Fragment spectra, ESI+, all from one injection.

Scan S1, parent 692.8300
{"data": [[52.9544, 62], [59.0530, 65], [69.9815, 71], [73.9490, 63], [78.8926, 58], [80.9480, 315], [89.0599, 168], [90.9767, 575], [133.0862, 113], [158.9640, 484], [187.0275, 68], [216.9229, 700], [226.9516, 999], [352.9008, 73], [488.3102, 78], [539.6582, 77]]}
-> Reads as inorganic or metal-containing ion. Confidence 0.80. Retention 7.6 min.

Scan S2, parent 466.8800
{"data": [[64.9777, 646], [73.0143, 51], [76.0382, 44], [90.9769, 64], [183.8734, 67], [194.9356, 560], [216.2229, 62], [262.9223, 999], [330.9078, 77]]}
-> Reads as inorganic or metal-containing ion. Confidence 0.65. Retention 6.4 min.

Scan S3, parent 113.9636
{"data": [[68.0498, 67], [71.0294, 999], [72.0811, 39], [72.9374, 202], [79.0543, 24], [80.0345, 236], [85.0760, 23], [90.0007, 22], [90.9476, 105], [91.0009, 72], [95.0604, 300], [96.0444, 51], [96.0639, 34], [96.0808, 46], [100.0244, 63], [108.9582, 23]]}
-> Formula: undetermined. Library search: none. Retention 6.3 min.

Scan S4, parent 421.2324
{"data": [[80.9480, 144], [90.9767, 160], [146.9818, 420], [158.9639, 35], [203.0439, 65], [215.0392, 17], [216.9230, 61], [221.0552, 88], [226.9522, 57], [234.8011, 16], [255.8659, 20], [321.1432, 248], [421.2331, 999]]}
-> Likely Tri(butoxyethyl)phosphate, CCCCOCCOP(=O)(OCCOCCCC)OCCOCCCC (C18H39O7P, [M+Na]+). Likely class: Organic phosphoric acids and derivatives. Confidence 0.88. Retention 6.4 min.
Peaks: 146.9818 = C2H5NaO4P+; 203.0439 = C6H13NaO4P+; 221.0552 = C6H15NaO5P+; 321.1432 = C12H27NaO6P+; 421.2331 = C18H39NaO7P+ (precursor)
Candidates for C18H39O7P [M+Na]+, with the chance of each: Tri(butoxyethyl)phosphate, CCCCOCCOP(=O)(OCCOCCCC)OCCOCCCC: 88%; something else: 12%

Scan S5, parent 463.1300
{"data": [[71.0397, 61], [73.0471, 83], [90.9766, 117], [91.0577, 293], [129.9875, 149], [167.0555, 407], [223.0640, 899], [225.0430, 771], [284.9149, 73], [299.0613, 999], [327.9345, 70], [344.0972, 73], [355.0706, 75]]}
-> Ion formula probably C23H22F3N2O3S+. Likely class: Organooxygen compounds. Confidence 0.90. Retention 7.4 min.
Peaks: 91.0577 = C4H11S+; 299.0613 = C16H13NO3S+•

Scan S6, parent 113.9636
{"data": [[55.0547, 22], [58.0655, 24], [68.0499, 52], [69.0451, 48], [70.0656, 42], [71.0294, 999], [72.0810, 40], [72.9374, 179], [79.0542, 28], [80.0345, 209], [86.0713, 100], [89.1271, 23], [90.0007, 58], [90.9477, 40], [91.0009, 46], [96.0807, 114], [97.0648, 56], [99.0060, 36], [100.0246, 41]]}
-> Formula: undetermined. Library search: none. Retention 7.6 min.

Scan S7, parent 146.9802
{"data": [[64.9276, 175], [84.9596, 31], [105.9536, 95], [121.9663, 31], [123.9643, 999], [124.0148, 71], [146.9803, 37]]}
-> Reads as inorganic or metal-containing ion. Confidence 0.80. Retention 6.2 min.

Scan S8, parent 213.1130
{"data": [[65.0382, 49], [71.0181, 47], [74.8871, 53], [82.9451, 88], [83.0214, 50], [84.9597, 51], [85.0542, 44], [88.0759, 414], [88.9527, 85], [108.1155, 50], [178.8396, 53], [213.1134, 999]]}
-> Formula: undetermined. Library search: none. Retention 6.5 min.

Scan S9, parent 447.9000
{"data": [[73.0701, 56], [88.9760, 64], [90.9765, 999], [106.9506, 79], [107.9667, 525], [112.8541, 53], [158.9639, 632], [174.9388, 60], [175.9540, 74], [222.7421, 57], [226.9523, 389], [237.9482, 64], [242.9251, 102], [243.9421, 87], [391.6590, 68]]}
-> Reads as inorganic or metal-containing ion. Confidence 0.80. Retention 7.2 min.

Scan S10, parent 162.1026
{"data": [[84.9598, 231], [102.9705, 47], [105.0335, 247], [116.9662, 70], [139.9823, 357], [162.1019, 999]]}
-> Ion formula probably C9H12N3+. Retention 6.5 min.

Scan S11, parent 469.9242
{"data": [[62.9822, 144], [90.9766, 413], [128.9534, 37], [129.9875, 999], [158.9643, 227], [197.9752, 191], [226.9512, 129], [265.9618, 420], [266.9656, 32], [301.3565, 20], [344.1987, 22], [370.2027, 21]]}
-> Reads as inorganic or metal-containing ion. Confidence 0.80. Retention 8.5 min.

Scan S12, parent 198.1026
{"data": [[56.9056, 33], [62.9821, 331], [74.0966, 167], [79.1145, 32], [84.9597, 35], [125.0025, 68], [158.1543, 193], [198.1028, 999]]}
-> Formula: undetermined. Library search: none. Retention 6.1 min.

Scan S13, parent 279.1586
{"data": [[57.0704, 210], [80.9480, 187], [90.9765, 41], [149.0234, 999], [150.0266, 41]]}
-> Formula candidates: C16H23O4+ (61% of fragment height). Top candidate: [M+H]+ of C16H22O4. Under C16H23O4+: main product ions: 149.0234 C8H5O3+, 57.0704 C4H9+. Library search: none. Retention 6.6 min.

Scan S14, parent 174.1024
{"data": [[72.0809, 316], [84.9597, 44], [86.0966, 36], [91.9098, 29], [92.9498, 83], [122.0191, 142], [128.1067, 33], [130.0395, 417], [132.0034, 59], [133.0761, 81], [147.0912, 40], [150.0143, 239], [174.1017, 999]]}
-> Ion formula probably C10H12N3+. The call may need more than this one scan. Retention 6.3 min.

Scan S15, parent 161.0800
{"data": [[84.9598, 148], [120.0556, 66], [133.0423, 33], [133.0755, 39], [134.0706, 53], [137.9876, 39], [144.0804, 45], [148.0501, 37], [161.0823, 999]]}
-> Formula: undetermined. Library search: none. Retention 6.6 min.

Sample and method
Mass spectrometer: Q Exactive
Sample: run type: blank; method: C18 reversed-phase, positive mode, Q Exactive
Study: SEED - Hyperbaric
